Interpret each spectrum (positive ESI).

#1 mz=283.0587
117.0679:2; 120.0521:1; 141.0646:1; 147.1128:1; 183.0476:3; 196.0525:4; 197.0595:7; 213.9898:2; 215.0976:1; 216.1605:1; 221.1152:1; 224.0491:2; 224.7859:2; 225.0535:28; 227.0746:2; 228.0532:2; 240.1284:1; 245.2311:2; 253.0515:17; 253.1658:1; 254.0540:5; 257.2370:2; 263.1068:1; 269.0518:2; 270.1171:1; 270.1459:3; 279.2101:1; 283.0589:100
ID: [M+H]+ of C16H10O5; probably Pseudobaptigenin, O=c1c(-c2ccc3c(c2)OCO3)coc2cc(O)ccc12 or a near isomer. Retention 4.8 min.
Peak assignments: 197.0595 C13H9O2+ | 225.0535 C14H9O3+ | 283.0589 C16H11O5+ precursor
Structure candidates for C16H10O5 [M+H]+, most likely first: 0.26 Pseudobaptigenin, O=c1c(-c2ccc3c(c2)OCO3)coc2cc(O)ccc12 | 0.04 3-(benzo[d][1,3]dioxol-5-yl)-7-hydroxy-2H-chromen-2-one, O=c1oc2cc(O)ccc2cc1-c1ccc2c(c1)OCO2 | 0.70 something else

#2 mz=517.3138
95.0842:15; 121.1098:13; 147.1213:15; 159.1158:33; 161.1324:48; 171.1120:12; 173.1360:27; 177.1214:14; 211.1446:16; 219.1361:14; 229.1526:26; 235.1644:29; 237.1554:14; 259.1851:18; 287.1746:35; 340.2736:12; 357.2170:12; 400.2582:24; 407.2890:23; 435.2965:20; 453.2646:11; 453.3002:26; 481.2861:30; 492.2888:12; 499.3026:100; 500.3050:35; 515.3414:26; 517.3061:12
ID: Ion formula probably C30H45O7+. Some main peaks are unassigned, so the spectrum may be mixed. Retention 5.3 min.

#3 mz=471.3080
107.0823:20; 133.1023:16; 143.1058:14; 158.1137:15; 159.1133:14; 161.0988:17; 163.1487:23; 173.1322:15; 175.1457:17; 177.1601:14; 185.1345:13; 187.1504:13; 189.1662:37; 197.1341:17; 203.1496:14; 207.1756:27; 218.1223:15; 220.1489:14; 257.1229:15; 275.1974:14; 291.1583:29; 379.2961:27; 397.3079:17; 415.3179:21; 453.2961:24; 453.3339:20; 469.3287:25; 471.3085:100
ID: Composition C29H43O5+; not identified further. A better scan would help confirm this. Some main peaks are unassigned, so the spectrum may be mixed. Retention 4.7 min.

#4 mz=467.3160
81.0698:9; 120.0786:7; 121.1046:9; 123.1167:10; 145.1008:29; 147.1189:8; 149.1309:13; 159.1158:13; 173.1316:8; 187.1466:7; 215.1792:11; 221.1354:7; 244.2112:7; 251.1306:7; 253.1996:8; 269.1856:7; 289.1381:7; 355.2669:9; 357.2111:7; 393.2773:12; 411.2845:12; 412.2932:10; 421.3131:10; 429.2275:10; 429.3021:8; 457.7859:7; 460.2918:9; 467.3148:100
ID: Low-mass fragments fit 173.1316 C13H17+, 159.1158 C12H15+, 145.1008 C11H13+, 123.1167 C9H15+, 81.0698 C6H9+. Retention 5.0 min.

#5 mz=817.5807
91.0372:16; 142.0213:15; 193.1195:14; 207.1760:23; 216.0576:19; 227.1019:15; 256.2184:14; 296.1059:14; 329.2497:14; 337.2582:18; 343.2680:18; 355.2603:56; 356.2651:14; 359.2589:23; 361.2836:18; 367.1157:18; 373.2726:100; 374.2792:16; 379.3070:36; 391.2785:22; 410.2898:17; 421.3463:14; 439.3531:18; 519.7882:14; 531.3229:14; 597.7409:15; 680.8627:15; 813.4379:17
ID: Composition C48H81O10+; not identified further. A better scan would help confirm this. Retention 5.0 min.

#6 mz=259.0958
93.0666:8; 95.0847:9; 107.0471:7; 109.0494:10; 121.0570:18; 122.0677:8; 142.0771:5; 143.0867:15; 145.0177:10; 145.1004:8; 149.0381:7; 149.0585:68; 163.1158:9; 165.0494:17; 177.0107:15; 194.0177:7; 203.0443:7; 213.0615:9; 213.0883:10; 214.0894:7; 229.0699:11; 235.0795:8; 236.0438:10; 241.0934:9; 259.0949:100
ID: Ion formula probably C15H15O4+. Retention 4.7 min.

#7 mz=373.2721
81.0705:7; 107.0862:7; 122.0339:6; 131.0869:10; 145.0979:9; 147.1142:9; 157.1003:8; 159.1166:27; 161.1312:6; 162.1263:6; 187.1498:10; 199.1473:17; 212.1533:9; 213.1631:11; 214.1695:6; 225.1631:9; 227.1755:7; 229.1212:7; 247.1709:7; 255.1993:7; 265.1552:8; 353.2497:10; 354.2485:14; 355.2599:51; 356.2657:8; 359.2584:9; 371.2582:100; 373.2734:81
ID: Composition C24H37O3+; not identified further. Retention 4.7 min.

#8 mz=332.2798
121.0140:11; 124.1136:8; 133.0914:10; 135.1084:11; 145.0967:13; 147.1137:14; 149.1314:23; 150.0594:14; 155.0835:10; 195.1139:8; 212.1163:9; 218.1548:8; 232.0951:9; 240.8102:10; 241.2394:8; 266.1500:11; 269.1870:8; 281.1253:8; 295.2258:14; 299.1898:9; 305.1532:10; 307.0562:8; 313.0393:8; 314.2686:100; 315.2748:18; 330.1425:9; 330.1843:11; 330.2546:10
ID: Formula candidates: C18H38NO4+ 0.58. If right, neutral C18H37NO4, [M+H]+. If C18H38NO4+: fragment formulas: 314.2686 C18H36NO3+, 149.1314 C11H17+. Mass differences fit H2O to 314.2686. Retention 5.0 min.

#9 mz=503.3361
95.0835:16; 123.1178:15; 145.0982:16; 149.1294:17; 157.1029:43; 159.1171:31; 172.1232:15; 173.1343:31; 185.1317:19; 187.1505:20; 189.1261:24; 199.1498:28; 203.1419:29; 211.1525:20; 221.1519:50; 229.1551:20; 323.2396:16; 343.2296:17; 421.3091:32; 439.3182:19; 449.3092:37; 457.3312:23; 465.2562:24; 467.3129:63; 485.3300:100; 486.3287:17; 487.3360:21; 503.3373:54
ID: Composition C30H47O6+; not identified further. Retention 5.1 min.

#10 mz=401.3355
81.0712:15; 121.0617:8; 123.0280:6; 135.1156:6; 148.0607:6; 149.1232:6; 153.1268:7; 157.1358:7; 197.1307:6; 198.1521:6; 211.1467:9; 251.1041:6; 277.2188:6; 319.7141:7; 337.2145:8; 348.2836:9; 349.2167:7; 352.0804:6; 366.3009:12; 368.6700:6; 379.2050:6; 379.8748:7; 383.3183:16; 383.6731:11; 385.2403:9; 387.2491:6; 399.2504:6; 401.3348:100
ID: Ion formula probably C22H45N2O4+. A better scan would help confirm this. Retention 4.7 min.

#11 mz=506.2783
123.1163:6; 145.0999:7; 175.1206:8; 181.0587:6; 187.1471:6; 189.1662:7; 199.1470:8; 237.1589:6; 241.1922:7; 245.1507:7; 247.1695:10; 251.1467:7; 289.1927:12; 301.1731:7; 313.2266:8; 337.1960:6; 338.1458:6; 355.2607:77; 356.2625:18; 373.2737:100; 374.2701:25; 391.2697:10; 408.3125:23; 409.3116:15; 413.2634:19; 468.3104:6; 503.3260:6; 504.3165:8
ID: Ion formula probably C24H44NO8S+. Retention 4.8 min.

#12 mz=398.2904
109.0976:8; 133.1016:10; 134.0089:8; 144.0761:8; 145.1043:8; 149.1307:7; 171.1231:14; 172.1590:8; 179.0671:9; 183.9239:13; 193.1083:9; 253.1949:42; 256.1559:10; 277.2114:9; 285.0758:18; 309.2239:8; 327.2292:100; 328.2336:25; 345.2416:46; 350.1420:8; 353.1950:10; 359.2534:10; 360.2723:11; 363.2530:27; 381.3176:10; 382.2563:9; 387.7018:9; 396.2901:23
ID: Formula candidates: C22H40NO5+ 0.18. Mass differences fit H2O + NH3 to 363.2530. Low-mass fragments fit 171.1231 C7H15N4O+, 144.0761 C5H10N3O2+. Retention 5.0 min.

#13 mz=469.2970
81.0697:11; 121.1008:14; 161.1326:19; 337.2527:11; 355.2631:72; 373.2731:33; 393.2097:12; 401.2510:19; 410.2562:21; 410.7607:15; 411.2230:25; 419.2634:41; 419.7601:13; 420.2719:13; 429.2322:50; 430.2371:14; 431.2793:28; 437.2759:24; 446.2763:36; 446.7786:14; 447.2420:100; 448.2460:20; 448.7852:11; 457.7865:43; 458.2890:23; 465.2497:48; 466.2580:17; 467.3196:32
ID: Low-mass fragments fit 121.1008 C9H13+, 81.0697 C6H9+. Retention 5.0 min.

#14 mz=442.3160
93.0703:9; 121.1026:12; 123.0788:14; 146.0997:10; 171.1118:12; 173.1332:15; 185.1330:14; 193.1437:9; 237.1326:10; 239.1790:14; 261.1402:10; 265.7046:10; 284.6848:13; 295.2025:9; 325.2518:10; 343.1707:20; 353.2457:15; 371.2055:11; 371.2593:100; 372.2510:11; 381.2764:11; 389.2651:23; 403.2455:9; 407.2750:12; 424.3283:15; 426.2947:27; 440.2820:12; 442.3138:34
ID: Ion formula probably C24H44NO6+. Retention 4.7 min.

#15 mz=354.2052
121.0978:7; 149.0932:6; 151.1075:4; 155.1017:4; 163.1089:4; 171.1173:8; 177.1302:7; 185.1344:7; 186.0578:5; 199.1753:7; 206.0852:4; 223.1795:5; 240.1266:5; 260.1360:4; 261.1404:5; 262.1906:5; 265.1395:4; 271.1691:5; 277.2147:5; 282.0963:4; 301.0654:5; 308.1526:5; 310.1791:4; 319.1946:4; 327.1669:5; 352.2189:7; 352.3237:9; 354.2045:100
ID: Ion formula probably C22H28NO3+. Retention 4.7 min.

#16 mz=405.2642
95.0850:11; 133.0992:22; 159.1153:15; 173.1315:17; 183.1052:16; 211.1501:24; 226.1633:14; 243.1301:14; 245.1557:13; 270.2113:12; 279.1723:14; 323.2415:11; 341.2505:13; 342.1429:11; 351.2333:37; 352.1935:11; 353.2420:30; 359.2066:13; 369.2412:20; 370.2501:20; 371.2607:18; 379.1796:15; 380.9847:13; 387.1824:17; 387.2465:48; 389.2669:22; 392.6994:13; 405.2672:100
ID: Mass differences fit 2 H2O to 369.2412. Low-mass fragments fit 173.1315 C13H17+, 95.0850 C7H11+. Retention 4.9 min.

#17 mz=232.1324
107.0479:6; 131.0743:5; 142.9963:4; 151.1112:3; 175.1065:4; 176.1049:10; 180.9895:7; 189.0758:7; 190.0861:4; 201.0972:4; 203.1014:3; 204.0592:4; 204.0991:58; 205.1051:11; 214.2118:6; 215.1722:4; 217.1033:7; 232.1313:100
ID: Ion formula probably C14H18NO2+. The call may need more than this one scan. Retention 4.8 min.

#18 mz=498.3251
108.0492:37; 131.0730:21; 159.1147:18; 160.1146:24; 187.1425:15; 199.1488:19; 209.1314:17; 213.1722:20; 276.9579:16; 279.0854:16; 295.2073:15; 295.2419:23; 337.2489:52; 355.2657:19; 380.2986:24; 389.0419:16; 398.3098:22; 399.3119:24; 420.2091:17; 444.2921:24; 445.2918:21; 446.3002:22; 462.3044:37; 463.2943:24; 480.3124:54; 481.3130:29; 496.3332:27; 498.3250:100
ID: Composition C27H48NO5S+; not identified further. A better scan would help confirm this. Retention 4.8 min.

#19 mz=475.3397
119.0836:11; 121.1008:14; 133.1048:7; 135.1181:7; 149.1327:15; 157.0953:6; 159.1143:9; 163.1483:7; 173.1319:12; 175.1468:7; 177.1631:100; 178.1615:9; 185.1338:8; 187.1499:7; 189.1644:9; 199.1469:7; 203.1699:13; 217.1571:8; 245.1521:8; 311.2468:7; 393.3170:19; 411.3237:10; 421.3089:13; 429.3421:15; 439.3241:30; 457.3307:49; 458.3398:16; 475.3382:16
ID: Ion formula probably C29H47O5+. A better scan would help confirm this. Retention 5.2 min.
Peak assignments: 121.1008 C9H13+ | 149.1327 C11H17+ | 163.1483 C12H19+ | 173.1319 C13H17+ | 175.1468 C13H19+ | 177.1631 C13H21+ | 199.1469 C15H19+ | 217.1571 C15H21O+ | 245.1521 C16H21O2+ | 411.3237 C28H43O2+ | 421.3089 C29H41O2+ | 457.3307 C29H45O4+ | 475.3382 C29H47O5+ precursor

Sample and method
Sample origin: Mus musculus
Instrument: maXis
Health: autism spectrum disorder model
Dataset: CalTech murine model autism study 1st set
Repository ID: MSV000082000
